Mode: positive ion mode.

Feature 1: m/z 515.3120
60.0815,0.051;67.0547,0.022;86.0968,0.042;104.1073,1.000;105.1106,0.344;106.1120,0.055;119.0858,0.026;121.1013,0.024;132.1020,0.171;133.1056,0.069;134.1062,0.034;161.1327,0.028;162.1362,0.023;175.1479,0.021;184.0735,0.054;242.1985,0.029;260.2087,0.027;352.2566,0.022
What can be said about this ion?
Small ions: 132.1020 C6H14NO2+, 104.1073 C5H14NO+, 60.0815 C3H10N+. Commonly read as 104.1073 (choline), though other structures fit. Observed at 21.1 min.

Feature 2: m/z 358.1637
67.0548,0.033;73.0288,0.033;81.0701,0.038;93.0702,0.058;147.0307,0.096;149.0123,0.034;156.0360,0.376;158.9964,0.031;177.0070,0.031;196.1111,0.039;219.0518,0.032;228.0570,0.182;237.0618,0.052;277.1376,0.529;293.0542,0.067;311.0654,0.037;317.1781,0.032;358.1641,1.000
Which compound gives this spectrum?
Small ions: 93.0702 C7H9+, 81.0701 C6H9+, 73.0288 C3H5O2+, 67.0548 C5H7+. Observed at 21.4 min.

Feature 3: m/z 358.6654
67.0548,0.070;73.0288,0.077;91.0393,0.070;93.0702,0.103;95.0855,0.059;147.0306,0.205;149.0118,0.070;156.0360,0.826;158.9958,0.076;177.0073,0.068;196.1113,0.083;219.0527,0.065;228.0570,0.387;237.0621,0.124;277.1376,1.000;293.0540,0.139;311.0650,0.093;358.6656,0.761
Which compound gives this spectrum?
Small ions: 95.0855 C7H11+, 93.0702 C7H9+, 91.0393 C3H7O3+, 73.0288 C3H5O2+, 67.0548 C5H7+. Observed at 21.4 min.

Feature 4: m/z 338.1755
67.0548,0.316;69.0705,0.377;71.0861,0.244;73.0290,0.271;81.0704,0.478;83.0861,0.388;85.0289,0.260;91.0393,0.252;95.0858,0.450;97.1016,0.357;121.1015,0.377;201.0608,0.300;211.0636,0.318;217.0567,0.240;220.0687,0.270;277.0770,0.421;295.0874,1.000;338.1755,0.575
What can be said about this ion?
Small ions: 121.1015 C9H13+, 97.1016 C7H13+, 95.0858 C7H11+, 91.0393 C3H7O3+, 85.0289 C4H5O2+, 83.0861 C6H11+, 81.0704 C6H9+, 73.0290 C3H5O2+, 71.0861 C5H11+, 69.0705 C5H9+, 67.0548 C5H7+. Observed at 21.7 min.

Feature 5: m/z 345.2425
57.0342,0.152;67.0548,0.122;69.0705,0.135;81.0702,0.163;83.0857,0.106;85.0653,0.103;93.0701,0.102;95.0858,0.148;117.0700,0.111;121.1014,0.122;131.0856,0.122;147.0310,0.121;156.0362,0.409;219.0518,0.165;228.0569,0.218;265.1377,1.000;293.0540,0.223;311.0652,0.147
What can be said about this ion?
Small ions: 131.0856 C10H11+, 121.1014 C9H13+, 117.0700 C9H9+, 95.0858 C7H11+, 93.0701 C7H9+, 85.0653 C5H9O+, 83.0857 C6H11+, 81.0702 C6H9+, 69.0705 C5H9+, 67.0548 C5H7+, 57.0342 C3H5O+. Observed at 21.7 min.

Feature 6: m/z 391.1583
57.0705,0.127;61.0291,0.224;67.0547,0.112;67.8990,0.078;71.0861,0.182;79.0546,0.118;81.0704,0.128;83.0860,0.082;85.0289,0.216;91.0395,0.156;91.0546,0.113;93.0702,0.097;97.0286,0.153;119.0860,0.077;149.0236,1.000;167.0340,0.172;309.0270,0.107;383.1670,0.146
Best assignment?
Small ions: 119.0860 C9H11+, 97.0286 C5H5O2+, 93.0702 C7H9+, 91.0546 C7H7+, 91.0395 C3H7O3+, 85.0289 C4H5O2+, 83.0860 C6H11+, 81.0704 C6H9+, 79.0546 C6H7+, 71.0861 C5H11+, 67.0547 C5H7+, 61.0291 C2H5O2+, 57.0705 C4H9+. Candidate ion formulas, none certain: C17H27O10+, score 0.28. Observed at 22.0 min.

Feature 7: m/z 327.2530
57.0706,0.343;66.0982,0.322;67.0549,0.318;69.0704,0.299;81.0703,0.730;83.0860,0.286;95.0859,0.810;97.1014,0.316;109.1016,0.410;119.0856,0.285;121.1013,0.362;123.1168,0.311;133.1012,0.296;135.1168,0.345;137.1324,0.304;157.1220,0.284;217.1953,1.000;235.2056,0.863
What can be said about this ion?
Tentatively the lipid MG 16:2 (C19H34O4, [M+H]+). Observed at 22.1 min.
Assigned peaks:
- 57.0706: C4H9+
- 67.0549: C5H7+
- 69.0704: C5H9+
- 81.0703: C6H9+
- 83.0860: C6H11+
- 95.0859: C7H11+
- 97.1014: C7H13+
- 109.1016: C8H13+
- 119.0856: C9H11+
- 121.1013: C9H13+
- 123.1168: C9H15+
- 133.1012: C10H13+
- 135.1168: C10H15+
- 137.1324: C10H17+
- 157.1220: C9H17O2+
- 217.1953: C16H25+
- 235.2056: C16H27O+ (loss of C3H8O3)

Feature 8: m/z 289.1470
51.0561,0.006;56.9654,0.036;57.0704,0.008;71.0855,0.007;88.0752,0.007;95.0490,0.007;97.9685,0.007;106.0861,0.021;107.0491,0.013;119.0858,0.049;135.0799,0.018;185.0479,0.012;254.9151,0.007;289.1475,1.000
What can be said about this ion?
Small ions: 119.0858 C9H11+, 106.0861 C4H12NO2+, 71.0855 C5H11+, 57.0704 C4H9+. Observed at 22.2 min.

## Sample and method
Source: Pavona decussata
MS platform: ThermoTM Q-ExactiveTM mass spectrometer
Preparation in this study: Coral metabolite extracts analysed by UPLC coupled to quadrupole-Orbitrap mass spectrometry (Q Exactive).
Material: coral
Data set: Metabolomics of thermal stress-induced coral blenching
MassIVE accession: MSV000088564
